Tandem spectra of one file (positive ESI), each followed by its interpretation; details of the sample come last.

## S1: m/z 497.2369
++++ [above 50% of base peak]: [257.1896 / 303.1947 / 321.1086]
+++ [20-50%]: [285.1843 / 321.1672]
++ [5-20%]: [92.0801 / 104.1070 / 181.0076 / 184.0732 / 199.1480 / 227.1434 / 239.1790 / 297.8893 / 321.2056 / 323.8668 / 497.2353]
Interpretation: Likely formula C25H36O10 ([M+H]+, ion C25H37O10+). Another ion of the same compound would help confirm this. Eluted at 678 s.
Peak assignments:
- 497.2353 C25H37O10+ precursor
- 321.2056 C19H29O4+
- 303.1947 C19H27O3+
- 285.1843 C19H25O2+
- 257.1896 C18H25O+
- 239.1790 C18H23+
- 227.1434 C16H19O+
- 199.1480 C15H19+

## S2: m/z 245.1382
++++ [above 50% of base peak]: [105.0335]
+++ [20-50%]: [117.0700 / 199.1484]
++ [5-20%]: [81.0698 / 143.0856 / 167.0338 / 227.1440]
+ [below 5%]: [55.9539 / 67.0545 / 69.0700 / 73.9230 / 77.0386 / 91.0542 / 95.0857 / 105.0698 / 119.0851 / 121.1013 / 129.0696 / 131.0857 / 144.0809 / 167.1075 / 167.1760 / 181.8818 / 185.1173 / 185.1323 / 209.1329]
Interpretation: Best ion formula, uncertain: C12H21O5+. Eluted at 679 s.
Peak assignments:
- 167.1075 C10H15O2+ (loss of C2H6O3)
- 143.0856 C11H11+
- 129.0696 C10H9+
- 117.0700 C9H9+
- 105.0335 C7H5O+
- 91.0542 C7H7+
- 81.0698 C6H9+
- 67.0545 C5H7+

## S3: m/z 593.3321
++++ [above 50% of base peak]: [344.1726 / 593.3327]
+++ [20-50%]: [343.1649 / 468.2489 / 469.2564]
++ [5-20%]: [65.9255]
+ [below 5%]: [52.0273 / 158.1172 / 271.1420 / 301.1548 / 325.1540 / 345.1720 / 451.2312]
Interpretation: Likely formula C33H44N4O6 ([M+H]+, ion C33H45N4O6+). Eluted at 683 s.
Peak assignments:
- 593.3327 C33H45N4O6+ precursor
- 469.2564 C26H35N3O5+•
- 468.2489 C26H34N3O5+
- 344.1726 C19H24N2O4+•
- 343.1649 C19H23N2O4+
Possible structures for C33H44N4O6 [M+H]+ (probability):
- CCC1=C(C)C(Cc2[nH]c(C=C3N=C(CC4NC(=O)C(C)C4CC)C(C)=C3CCC(=O)O)c(CCC(=O)O)c2C)NC1=O (in silico): 0.16
- none of these: 0.84

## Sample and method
Species: Homo sapiens
Method: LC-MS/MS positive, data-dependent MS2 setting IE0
Treatment: nonsmokers
Material: urine
Data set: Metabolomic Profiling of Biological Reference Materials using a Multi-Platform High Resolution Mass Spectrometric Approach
